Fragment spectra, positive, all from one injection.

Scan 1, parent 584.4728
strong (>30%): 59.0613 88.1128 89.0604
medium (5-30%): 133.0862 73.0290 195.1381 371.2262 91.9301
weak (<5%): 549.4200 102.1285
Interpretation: Small ions: 89.0604 C4H9O2+, 88.1128 C5H14N+, 73.0290 C3H5O2+, 59.0613 C2H7N2+. Often a marker: 89.0604 (polyethylene glycol unit); isomers are possible. Formula: undetermined. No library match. Elutes at 476 s.

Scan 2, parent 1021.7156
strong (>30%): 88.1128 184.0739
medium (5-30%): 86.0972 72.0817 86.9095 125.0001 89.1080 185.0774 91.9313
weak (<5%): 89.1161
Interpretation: Small ions: 89.1080 C4H13N2+, 88.1128 C5H14N+, 86.0972 C5H12N+, 72.0817 C4H10N+. Formula: undetermined. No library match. Elutes at 391 s.

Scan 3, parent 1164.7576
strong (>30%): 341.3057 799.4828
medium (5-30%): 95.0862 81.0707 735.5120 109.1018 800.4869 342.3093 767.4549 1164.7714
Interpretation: Small ions: 109.1018 C8H13+, 95.0862 C7H11+, 81.0707 C6H9+. Formula: undetermined. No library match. Elutes at 865 s.

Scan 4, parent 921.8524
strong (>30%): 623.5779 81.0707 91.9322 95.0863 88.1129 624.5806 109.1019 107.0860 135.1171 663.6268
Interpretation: Small ions: 109.1019 C8H13+, 107.0860 C8H11+, 95.0863 C7H11+, 88.1129 C5H14N+, 81.0707 C6H9+. Formula: undetermined. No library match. Elutes at 1059 s.

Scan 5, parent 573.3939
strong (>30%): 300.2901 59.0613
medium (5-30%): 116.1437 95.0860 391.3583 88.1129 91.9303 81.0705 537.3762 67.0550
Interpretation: Small ions: 116.1437 C7H18N+, 95.0860 C7H11+, 88.1129 C5H14N+, 81.0705 C6H9+, 67.0550 C5H7+, 59.0613 C2H7N2+. Formula: undetermined. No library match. Elutes at 357 s.

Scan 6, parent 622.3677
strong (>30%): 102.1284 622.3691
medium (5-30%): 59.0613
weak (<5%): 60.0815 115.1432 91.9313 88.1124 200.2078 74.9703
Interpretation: Small ions: 102.1284 C6H16N+, 59.0613 C2H7N2+. Formula: undetermined. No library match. Elutes at 420 s.

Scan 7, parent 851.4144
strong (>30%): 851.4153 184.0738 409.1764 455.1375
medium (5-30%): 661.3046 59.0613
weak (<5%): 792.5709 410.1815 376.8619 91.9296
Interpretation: Small ions: 59.0613 C2H7N2+. Formula: undetermined. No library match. Elutes at 319 s.

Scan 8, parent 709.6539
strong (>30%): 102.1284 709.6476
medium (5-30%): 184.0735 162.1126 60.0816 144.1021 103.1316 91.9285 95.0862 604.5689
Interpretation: Small ions: 102.1284 C6H16N+, 95.0862 C7H11+, 60.0816 C3H10N+. Formula: undetermined. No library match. Elutes at 743 s.

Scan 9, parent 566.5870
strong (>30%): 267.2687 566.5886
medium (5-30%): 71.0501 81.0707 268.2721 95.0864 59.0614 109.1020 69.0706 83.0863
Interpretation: Formula candidates: C37H76NO2+ (score 0.63, explains 87%). The first would be C37H75NO2 as [M+H]+. Under C37H76NO2+: main product ions: 267.2687 C18H35O+, 109.1020 C8H13+, 95.0864 C7H11+, 83.0863 C6H11+, 81.0707 C6H9+, 71.0501 C4H7O+, 69.0706 C5H9+. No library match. Elutes at 801 s.

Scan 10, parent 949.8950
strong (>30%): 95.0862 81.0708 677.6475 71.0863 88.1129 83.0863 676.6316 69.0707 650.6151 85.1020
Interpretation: The ion is C60H118NO6+. Class: Glycerolipids. The selected precursor is its M+1 isotope peak. Elutes at 1064 s.

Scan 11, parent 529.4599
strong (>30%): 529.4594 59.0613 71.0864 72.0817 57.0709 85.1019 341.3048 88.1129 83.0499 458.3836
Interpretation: Small ions: 88.1129 C5H14N+, 85.1019 C6H13+, 72.0817 C4H10N+, 71.0864 C5H11+, 59.0613 C2H7N2+, 57.0709 C4H9+. Formula candidates: C30H61N2O5+ (score 0.23, explains 96%). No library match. Elutes at 358 s.

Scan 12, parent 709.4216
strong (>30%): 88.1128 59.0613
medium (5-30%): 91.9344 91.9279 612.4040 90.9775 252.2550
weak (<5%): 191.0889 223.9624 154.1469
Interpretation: Small ions: 88.1128 C5H14N+, 59.0613 C2H7N2+. Formula: undetermined. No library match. Elutes at 423 s.

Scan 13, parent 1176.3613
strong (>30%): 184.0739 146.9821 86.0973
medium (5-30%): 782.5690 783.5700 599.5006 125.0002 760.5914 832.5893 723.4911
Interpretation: Small ions: 86.0973 C5H12N+. Formula: undetermined. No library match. Elutes at 779 s.

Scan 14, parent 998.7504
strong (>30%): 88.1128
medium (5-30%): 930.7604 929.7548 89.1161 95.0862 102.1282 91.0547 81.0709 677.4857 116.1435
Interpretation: Small ions: 116.1435 C7H18N+, 102.1282 C6H16N+, 95.0862 C7H11+, 91.0547 C7H7+, 88.1128 C5H14N+, 81.0709 C6H9+. Formula: undetermined. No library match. Elutes at 983 s.

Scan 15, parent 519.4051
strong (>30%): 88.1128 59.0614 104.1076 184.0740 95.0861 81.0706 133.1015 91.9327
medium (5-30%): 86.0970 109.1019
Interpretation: Small ions: 109.1019 C8H13+, 104.1076 C5H14NO+, 95.0861 C7H11+, 88.1128 C5H14N+, 86.0970 C5H12N+, 81.0706 C6H9+, 59.0614 C2H7N2+. Often a marker: 104.1076 (choline); isomers are possible. Formula: undetermined. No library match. Elutes at 282 s.

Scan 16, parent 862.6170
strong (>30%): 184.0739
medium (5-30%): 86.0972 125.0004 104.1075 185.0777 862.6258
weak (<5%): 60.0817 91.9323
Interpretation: Small ions: 104.1075 C5H14NO+, 86.0972 C5H12N+. Formula: undetermined. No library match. Elutes at 780 s.

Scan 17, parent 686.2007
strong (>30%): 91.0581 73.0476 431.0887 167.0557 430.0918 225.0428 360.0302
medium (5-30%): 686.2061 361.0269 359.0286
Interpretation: Reads as siloxane background ion. Elutes at 992 s.

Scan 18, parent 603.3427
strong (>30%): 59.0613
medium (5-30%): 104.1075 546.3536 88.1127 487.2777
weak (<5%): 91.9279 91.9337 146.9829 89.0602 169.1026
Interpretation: Small ions: 104.1075 C5H14NO+, 88.1127 C5H14N+, 59.0613 C2H7N2+. Formula: undetermined. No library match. Elutes at 301 s.

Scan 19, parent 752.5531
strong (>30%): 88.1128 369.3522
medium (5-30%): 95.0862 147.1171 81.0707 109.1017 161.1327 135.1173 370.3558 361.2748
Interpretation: Small ions: 135.1173 C10H15+, 109.1017 C8H13+, 95.0862 C7H11+, 88.1128 C5H14N+, 81.0707 C6H9+. Formula candidates: C39H78NO12+ (score 0.09, explains 95%). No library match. Elutes at 943 s.

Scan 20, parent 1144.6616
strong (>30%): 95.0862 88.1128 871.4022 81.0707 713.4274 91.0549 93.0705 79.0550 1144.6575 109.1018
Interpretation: Small ions: 109.1018 C8H13+, 95.0862 C7H11+, 93.0705 C7H9+, 91.0549 C7H7+, 88.1128 C5H14N+, 81.0707 C6H9+, 79.0550 C6H7+. Often a marker: 91.0549 (benzyl or tropylium); isomers are possible. Formula: undetermined. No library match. Elutes at 879 s.

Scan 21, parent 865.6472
strong (>30%): 184.0739 [C5H15NO4P+]
medium (5-30%): 86.0972 [C5H12N+] 125.0004 [C2H6O4P+]
weak (<5%): 146.9826 185.0773 104.1075 808.5817 865.6481 [C49H90N2O8P+ (precursor)] 91.9321
Interpretation: Best ion formula, uncertain: C49H90N2O8P+. This ion alone may not settle the call. Elutes at 780 s.

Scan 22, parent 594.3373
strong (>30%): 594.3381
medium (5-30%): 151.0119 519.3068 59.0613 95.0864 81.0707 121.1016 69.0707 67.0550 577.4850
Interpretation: Losses from the precursor: C2H5NO2 to 519.3068. Small ions: 121.1016 C9H13+, 95.0864 C7H11+, 81.0707 C6H9+, 69.0707 C5H9+, 67.0550 C5H7+, 59.0613 C2H7N2+. Formula: undetermined. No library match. Elutes at 395 s.

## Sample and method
Organism or sample type: Homo sapiens
Instrument: Q-Exactive
Preparation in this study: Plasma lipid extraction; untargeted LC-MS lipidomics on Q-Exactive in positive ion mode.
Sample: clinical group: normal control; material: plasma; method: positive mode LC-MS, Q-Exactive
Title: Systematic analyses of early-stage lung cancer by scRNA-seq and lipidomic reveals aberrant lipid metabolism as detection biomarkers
